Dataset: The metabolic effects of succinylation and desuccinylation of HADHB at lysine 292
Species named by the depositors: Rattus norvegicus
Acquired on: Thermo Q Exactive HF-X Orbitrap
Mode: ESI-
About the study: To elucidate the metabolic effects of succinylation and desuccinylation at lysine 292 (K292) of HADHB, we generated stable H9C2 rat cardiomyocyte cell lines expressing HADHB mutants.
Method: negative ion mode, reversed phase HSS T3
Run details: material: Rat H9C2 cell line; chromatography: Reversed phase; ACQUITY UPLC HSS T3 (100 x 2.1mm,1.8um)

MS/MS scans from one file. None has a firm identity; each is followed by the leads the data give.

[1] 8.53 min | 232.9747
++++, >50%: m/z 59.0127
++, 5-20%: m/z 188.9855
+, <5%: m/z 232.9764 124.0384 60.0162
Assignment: Likely formula C9H8Cl2O3 ([M-H]-, ion C9H7Cl2O3-). Estimated probability 0.86.
Assigned peaks: 232.9764 = C9H7Cl2O3- precursor | 188.9855 = C8H7Cl2O- (loss of CO2) | 59.0127 = C2H3O2-

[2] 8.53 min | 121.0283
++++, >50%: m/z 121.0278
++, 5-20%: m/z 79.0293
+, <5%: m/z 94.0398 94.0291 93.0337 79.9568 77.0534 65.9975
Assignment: Ion formula probably C7H5O2-.

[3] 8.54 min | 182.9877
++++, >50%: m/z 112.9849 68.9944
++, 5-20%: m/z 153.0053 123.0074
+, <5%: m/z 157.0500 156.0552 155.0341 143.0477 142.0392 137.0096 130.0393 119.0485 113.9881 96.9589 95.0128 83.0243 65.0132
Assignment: Likely inorganic or metal-containing ion. A better scan would help confirm this. Estimated probability 0.76.

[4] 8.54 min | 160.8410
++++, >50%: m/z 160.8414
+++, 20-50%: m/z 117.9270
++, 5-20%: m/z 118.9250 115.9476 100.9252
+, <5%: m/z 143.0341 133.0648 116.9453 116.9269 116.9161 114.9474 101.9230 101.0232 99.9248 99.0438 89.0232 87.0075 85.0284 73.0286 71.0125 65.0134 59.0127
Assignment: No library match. Formula: undetermined.

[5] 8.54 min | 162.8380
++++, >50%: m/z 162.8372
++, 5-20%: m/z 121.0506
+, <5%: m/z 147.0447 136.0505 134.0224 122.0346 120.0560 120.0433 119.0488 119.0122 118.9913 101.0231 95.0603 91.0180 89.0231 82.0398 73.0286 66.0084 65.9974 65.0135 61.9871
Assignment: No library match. Formula: undetermined.

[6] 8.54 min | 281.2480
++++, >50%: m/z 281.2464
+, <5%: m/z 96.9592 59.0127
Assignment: Ion formula probably C18H33O2-. This ion alone may not settle the call.

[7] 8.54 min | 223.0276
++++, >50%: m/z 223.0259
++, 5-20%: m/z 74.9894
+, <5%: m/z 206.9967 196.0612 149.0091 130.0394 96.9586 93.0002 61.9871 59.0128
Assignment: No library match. Candidate ion formulas, none certain: C8H7N4O2S- (80% of fragment height). Low-mass fragments fit 59.0128 C2H3O2-.

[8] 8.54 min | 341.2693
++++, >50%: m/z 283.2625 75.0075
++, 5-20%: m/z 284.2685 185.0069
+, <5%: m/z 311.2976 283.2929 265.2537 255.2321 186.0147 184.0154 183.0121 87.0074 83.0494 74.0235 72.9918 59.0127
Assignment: [M-H]- of C20H38O4; probably FAHFA 18:0/2:0, CCCCCCCCCCCCCCCCCC(=O)OCC(=O)O or a near isomer. Likely class: Fatty Acyls. Estimated probability 0.76.
Assigned peaks: 283.2625 = C18H35O2- (loss of C2H2O2) | 75.0075 = C2H3O3-

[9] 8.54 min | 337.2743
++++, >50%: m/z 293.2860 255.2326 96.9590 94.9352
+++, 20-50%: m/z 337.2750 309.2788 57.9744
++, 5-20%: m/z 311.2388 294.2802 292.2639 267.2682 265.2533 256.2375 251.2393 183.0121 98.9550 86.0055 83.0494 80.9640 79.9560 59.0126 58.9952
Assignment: Ion formula probably C21H37O3-.

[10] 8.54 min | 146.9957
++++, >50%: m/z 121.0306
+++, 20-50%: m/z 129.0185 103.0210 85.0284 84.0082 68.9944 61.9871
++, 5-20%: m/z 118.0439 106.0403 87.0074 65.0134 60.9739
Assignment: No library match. Formula: undetermined. Low-mass fragments fit 84.0082 C3H2NO2-.

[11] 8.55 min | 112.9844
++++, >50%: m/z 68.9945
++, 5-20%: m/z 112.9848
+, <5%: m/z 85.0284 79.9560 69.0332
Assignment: [M-H]- of C2HF3O2, probably Trifluoroacetic acid, O=C(O)C(F)(F)F. Likely class: Carboxylic acids and derivatives. Estimated probability 0.82.
Assigned peaks: 112.9848 = C2F3O2- precursor | 68.9945 = CF3- (loss of CO2)
Candidates for C2HF3O2 [M-H]-, with the chance of each: Trifluoroacetic acid, O=C(O)C(F)(F)F: 82% | none of these: 18%

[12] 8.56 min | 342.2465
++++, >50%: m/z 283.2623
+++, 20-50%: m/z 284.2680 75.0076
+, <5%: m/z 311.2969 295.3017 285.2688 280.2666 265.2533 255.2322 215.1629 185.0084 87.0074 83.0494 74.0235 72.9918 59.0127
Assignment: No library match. Candidate ion formulas, none certain: C19H36NO2S- (56% of fragment height). The first would be C19H37NO2S as [M-H]-. If C19H36NO2S-: fragment formulas: 283.2623 C18H35O2-, 83.0494 C5H7O-.

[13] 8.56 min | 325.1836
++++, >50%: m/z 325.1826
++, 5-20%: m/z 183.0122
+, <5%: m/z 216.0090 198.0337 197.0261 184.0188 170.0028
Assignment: The ion is C18H29O3S-.

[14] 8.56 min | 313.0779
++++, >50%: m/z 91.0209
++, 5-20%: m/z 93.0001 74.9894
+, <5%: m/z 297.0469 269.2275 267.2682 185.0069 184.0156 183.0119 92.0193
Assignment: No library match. Candidate ion formulas, none certain: C12H17N4O2S2- (83% of fragment height).

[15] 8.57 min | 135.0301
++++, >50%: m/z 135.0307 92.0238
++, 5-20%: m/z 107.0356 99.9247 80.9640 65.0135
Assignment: Likely formula C5H4N4O ([M-H]-, ion C5H3N4O-). Estimated probability 0.90.
Assigned peaks: 135.0307 = C5H3N4O- precursor | 107.0356 = C4H3N4- (loss of CO) | 92.0238 = C4H2N3- (loss of HNCO) | 65.0135 = C3HN2- (loss of C2H2N2O)
Candidates for C5H4N4O [M-H]-, with the chance of each: Hypoxanthine, Oc1ncnc2nc[nH]c12: 16% | 2-Hydroxypurine, O=c1ncc2[nH]cnc2[nH]1: 6% | none of these: 78%

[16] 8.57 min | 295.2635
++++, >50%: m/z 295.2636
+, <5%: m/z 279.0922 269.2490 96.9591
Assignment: Ion formula probably C19H35O2-.

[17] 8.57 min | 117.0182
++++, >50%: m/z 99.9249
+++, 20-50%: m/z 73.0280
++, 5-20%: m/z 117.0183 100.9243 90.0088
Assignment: The ion is C4H5O4-.

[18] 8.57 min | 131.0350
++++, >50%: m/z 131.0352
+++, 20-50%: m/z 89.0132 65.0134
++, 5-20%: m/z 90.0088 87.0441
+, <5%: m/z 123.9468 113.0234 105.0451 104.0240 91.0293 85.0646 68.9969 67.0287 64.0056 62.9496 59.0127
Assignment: The ion is C6H3N4-. Likely class: Organonitrogen compounds. A better scan would help confirm this. Estimated probability 0.92.
Assigned peaks: 131.0352 = C6H3N4- precursor | 91.0293 = C5H3N2- (loss of CN2) | 90.0088 = C4N3- (loss of C2H3N) | 65.0134 = C3HN2- (loss of C3H2N2)

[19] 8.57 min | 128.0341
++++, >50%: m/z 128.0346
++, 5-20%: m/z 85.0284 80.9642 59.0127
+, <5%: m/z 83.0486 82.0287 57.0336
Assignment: The ion is C5H6NO3-. Estimated probability 0.99.
Assigned peaks: 128.0346 = C5H6NO3- precursor | 85.0284 = C4H5O2- (loss of HNCO) | 82.0287 = C4H4NO- (loss of CH2O2) | 59.0127 = C2H3O2- (loss of C3H3NO) | 57.0336 = C3H5O- (loss of C2HNO2)

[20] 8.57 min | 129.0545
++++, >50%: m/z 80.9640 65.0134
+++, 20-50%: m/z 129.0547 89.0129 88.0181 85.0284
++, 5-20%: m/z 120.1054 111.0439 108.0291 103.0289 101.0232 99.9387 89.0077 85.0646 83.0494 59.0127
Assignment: Ion formula probably C6H9O3-. Much of the strong signal is not assigned to this ion.

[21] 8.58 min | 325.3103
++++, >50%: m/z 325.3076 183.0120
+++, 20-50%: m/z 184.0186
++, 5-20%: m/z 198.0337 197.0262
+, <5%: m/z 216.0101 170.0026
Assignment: Ion formula probably C21H41O2-.

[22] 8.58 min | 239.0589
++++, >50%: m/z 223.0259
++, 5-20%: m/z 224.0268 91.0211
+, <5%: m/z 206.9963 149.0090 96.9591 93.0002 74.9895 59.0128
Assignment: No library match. Candidate ion formulas, none certain: C8H15O6S- (77% of fragment height); C9H11N4O2S- (78% of fragment height). The first would be C8H16O6S as [M-H]-. If C8H15O6S-: peaks explained: 223.0259 C7H11O6S-, 91.0211 C3H7OS-.
